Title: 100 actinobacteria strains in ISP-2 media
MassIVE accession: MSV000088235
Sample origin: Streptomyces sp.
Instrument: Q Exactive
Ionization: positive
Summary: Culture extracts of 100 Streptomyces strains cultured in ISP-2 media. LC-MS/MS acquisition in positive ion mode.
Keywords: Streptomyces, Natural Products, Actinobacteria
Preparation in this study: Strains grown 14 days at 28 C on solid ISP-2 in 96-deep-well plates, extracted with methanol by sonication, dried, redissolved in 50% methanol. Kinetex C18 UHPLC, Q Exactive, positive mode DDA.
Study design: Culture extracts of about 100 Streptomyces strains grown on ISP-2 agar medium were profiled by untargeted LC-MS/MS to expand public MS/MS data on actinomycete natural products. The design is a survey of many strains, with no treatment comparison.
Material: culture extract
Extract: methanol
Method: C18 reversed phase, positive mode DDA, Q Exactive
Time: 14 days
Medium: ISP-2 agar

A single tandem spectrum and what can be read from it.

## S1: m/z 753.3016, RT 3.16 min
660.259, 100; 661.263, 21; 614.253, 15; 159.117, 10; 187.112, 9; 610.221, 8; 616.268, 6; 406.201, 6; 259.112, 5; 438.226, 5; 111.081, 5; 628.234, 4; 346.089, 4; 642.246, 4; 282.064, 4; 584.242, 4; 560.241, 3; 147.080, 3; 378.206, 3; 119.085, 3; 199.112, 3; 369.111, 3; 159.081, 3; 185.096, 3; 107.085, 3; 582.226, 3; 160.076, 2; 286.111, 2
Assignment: Small ions: 159.117 C12H15+. Formula candidates: C42H45N2O11+ (100% of fragment height). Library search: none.
